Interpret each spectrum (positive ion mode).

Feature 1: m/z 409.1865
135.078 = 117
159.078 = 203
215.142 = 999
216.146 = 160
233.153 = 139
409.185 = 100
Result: C21H29O8+; most likely C21H28O8 as [M+H]+. No structure assigned. A better scan would help confirm this. RT = 3.3 min.
Peak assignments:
- 409.185 = C21H29O8+ (precursor)
- 233.153 = C15H21O2+
- 215.142 = C15H19O+
- 135.078 = C9H11O+

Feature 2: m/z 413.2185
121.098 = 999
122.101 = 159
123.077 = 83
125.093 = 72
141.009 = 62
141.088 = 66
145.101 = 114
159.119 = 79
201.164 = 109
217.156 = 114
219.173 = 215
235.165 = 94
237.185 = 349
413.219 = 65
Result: Precursor loses C6H8O6 to 237.185. Fragments with one fitting formula: 145.101 C11H13+. RT = 3.5 min

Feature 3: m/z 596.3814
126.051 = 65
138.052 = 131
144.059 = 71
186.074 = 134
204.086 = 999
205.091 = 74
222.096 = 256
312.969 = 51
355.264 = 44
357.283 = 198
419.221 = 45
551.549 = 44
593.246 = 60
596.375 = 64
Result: Tentatively CC(=O)NC1C(OC2CCC3(C)C(C2)C(O)CC2C4CCC(C(C)CCC(=O)O)C4(C)CCC23)OC(CO)C(O)C1O or a related isomer (C32H53NO9, [M+H]+). RT = 3.3 min.
Ranked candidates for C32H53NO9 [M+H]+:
- 17% CC(=O)NC1C(OC2CC3C4CCC(C(C)CCC(=O)O)C4(C)CCC3C3(C)CCC(O)CC23)OC(CO)C(O)C1O
- 17% CC(=O)NC1C(OC2CCC3(C)C(CCC4C3CC(O)C3(C)C(C(C)CCC(=O)O)CCC43)C2)OC(CO)C(O)C1O
- 10% CC(=O)NC1C(OC2CCC3(C)C(C2)CC(O)C2C3CCC3(C)C(C(C)CCC(=O)O)CCC23)OC(CO)C(O)C1O
- 8% CC(=O)NC1C(OC2CCC3(C)C(C2)C(O)CC2C4CCC(C(C)CCC(=O)O)C4(C)CCC23)OC(CO)C(O)C1O
- 7% CC(=O)NC1C(OC2CC3CC(O)CCC3(C)C3CCC4(C)C(C(C)CCC(=O)O)CCC4C23)OC(CO)C(O)C1O
- 41% none of these
Peak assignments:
- 596.375 = C32H54NO9+ (precursor)
- 419.221 = C20H35O9+
- 355.264 = C24H35O2+
- 222.096 = C8H16NO6+
- 204.086 = C8H14NO5+
- 186.074 = C8H12NO4+

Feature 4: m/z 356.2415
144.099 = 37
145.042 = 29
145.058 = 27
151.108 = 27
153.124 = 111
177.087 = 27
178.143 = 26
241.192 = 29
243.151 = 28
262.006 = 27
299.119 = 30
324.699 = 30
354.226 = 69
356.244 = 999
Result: Best ion formula, uncertain: C19H34NO5+. A better scan would help confirm this. RT = 3.2 min

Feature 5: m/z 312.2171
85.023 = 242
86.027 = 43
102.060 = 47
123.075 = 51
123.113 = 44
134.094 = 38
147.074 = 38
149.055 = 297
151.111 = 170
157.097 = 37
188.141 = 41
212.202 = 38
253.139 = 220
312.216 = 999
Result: Best ion formula, uncertain: C17H30NO4+. RT = 3.3 min

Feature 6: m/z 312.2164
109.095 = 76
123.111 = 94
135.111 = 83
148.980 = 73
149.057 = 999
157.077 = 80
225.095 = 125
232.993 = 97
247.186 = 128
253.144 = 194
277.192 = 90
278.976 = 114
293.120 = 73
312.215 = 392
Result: Best ion formula, uncertain: C17H30NO4+. A better scan would help confirm this. Much of the strong signal is not assigned to this ion. RT = 3.3 min

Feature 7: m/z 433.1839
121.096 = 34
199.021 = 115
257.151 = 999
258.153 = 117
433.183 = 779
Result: Best ion formula, uncertain: C21H30NaO8+. A better scan would help confirm this. RT = 3.4 min.
Peak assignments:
- 433.183 = C21H30NaO8+ (precursor)
- 257.151 = C15H22NaO2+

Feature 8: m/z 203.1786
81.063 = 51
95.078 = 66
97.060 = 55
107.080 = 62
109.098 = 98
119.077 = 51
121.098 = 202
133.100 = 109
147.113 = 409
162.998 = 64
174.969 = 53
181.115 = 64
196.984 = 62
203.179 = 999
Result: Best ion formula, uncertain: C15H23+. RT = 3.5 min

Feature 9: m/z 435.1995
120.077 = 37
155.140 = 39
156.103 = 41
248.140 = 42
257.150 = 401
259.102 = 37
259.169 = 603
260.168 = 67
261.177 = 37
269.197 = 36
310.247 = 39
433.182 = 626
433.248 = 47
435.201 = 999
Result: Precursor loses C6H8O6 to 259.169. Fragments with one fitting formula: 156.103 C8H14NO2+. RT = 3.5 min

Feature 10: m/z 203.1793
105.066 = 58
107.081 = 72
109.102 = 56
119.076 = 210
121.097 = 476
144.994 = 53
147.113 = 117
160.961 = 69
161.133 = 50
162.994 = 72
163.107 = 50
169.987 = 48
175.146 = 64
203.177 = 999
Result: Best ion formula, uncertain: C15H23+. RT = 3.7 min

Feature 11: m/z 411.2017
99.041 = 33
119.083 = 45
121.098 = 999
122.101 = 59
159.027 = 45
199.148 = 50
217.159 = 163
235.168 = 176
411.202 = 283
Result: Best ion formula, uncertain: C21H31O8+. This ion alone may not settle the call. Much of the strong signal is not assigned to this ion. RT = 3.4 min

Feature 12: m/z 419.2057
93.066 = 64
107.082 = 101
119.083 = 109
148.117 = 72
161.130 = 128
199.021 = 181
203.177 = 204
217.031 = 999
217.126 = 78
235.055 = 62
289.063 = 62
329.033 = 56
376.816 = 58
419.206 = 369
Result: Best ion formula, uncertain: C21H32NaO7+. RT = 3.7 min.
Peak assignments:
- 419.206 = C21H32NaO7+ (precursor)
- 235.055 = C10H12NaO5+

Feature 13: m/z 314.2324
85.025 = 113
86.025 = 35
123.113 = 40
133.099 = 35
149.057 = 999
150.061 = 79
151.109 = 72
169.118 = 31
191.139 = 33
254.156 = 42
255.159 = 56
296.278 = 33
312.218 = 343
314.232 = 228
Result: The ion is C17H32NO4+. A better scan would help confirm this. Much of the strong signal is not assigned to this ion. RT = 3.3 min

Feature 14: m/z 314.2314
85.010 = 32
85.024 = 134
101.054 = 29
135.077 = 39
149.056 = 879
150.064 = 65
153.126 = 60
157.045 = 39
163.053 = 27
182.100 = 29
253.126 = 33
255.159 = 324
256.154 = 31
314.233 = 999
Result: The ion is C17H32NO4+. RT = 3.3 min

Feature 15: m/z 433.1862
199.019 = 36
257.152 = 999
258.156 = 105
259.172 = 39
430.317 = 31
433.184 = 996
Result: Best ion formula, uncertain: C21H30NaO8+. A better scan would help confirm this. RT = 3.5 min

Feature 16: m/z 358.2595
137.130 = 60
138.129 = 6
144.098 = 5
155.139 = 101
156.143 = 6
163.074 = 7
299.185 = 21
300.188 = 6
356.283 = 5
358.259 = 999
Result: The ion is C19H36NO5+. A better scan would help confirm this. RT = 3.4 min

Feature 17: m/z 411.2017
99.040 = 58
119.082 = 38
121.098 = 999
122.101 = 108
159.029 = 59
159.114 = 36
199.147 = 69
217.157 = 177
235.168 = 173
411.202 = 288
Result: Best ion formula, uncertain: C21H31O8+. This ion alone may not settle the call. Much of the strong signal is not assigned to this ion. RT = 3.4 min

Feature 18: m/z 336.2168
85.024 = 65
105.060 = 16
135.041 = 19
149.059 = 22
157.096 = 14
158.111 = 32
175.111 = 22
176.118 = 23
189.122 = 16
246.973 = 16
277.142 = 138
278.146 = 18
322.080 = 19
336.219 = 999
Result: The ion is C19H30NO4+. A better scan would help confirm this. RT = 3.2 min

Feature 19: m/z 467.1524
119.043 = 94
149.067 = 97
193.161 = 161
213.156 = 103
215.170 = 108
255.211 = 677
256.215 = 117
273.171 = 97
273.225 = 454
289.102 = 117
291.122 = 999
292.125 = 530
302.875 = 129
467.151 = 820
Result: C20H28NaO11+; most likely C20H28O11 as [M+Na]+. No structure assigned. A better scan would help confirm this. RT = 3.4 min.
Ranked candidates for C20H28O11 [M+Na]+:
- 13% CC12CCC(C(=O)OC3OC(C(=O)O)C(O)C(O)C3O)C(CCC(=O)O)C1CCC2=O
- 87% none of these
Peak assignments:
- 467.151 = C20H28NaO11+ (precursor)
- 289.102 = C14H18NaO5+
- 273.171 = C14H25O5+

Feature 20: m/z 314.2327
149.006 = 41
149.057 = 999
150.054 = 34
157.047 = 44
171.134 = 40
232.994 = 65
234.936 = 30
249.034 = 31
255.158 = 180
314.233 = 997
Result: The ion is C17H32NO4+. A better scan would help confirm this. RT = 3.4 min

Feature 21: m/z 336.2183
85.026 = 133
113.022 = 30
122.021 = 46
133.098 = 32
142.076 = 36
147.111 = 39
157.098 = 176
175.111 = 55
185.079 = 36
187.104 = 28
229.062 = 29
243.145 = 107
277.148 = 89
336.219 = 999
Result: The ion is C19H30NO4+. A better scan would help confirm this. RT = 3.3 min

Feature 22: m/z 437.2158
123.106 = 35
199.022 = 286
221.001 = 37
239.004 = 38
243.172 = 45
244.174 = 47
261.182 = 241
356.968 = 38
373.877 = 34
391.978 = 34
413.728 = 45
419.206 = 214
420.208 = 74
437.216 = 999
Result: Best ion formula, uncertain: C21H34NaO8+. This ion alone may not settle the call. RT = 3.5 min.
Peak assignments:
- 437.216 = C21H34NaO8+ (precursor)
- 419.206 = C21H32NaO7+ loss of H2O
- 261.182 = C15H26NaO2+

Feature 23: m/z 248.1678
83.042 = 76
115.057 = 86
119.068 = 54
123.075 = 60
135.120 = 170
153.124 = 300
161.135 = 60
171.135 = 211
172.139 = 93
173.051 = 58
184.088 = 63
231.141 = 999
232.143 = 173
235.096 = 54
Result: Best ion formula, uncertain: C12H26NO2S+. This ion alone may not settle the call. RT = 3.3 min.
Peak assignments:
- 231.141 = C12H23O2S+ loss of NH3
- 161.135 = C9H21S+ loss of C3H5NO2
- 115.057 = C6H11S+

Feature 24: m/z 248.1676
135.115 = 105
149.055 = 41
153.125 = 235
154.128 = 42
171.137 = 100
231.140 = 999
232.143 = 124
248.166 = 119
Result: Best ion formula, uncertain: C12H26NO2S+. RT = 3.2 min.
Peak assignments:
- 248.166 = C12H26NO2S+ (precursor)
- 231.140 = C12H23O2S+ loss of NH3
- 171.137 = C10H19O2+ loss of C2H7NS
- 153.125 = C10H17O+ loss of C2H9NOS
- 135.115 = C10H15+

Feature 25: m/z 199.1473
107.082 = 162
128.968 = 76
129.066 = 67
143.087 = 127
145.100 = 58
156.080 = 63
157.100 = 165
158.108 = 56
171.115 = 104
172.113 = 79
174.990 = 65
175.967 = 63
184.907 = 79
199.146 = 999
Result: Best ion formula, uncertain: C15H19+. A better scan would help confirm this. RT = 3.4 min

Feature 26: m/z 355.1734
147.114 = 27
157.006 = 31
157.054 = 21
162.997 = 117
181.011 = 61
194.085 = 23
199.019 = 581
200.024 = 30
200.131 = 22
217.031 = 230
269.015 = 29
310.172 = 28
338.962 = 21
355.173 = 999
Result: C16H28NaO7+; most likely C16H28O7 as [M+Na]+. No structure assigned. RT = 3.3 min.
Ranked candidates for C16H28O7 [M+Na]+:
- 22% CC1CCC(C(C)C)C(OC2OC(C(=O)O)C(O)C(O)C2O)C1
- 78% none of these
Peak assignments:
- 355.173 = C16H28NaO7+ (precursor)
- 199.019 = C6H8NaO6+

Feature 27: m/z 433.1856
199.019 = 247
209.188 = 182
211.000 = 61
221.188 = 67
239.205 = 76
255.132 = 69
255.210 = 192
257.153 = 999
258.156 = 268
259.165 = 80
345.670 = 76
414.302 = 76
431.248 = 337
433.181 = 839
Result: Best ion formula, uncertain: C21H30NaO8+. A better scan would help confirm this. RT = 3.4 min.
Peak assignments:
- 433.181 = C21H30NaO8+ (precursor)
- 255.132 = C15H20NaO2+
- 199.019 = C6H8NaO6+

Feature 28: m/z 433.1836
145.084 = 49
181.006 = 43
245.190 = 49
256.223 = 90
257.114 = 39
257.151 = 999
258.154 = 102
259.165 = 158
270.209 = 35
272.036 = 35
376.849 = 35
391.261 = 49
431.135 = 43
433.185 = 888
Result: Best ion formula, uncertain: C21H30NaO8+. RT = 3.5 min.
Peak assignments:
- 433.185 = C21H30NaO8+ (precursor)
- 259.165 = C15H24NaO2+
- 257.151 = C15H22NaO2+
- 245.190 = C17H25O+
- 145.084 = C7H13O3+

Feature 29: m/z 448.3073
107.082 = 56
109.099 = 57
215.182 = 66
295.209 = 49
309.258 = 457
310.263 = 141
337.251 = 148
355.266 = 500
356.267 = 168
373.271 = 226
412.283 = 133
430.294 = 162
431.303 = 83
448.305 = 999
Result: C26H42NO5+; most likely C26H41NO5 as [M+H]+. No structure assigned. RT = 3.6 min.
Ranked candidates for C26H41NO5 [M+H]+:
- 15% CC(CCC(=O)NCC(=O)O)C1CCC2C3CCC4CC(O)CCC4(C)C3CC(=O)C12C (in silico)
- 3% 7-oxo-glycolithocholate, CC(CCC(=O)NCC(=O)O)C1CCC2C3C(=O)CC4CC(O)CCC4(C)C3CCC12C
- 82% none of these
Peak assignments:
- 448.305 = C26H42NO5+ (precursor)
- 430.294 = C26H40NO4+ loss of H2O
- 412.283 = C26H38NO3+ loss of 2 H2O
- 373.271 = C24H37O3+ loss of C2H5NO2
- 337.251 = C24H33O+
- 309.258 = C23H33+

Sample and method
Organism: Homo sapiens
Acquired on: maXis
Clinical group: healthy
Material: urine
Study: DrugMetabolism
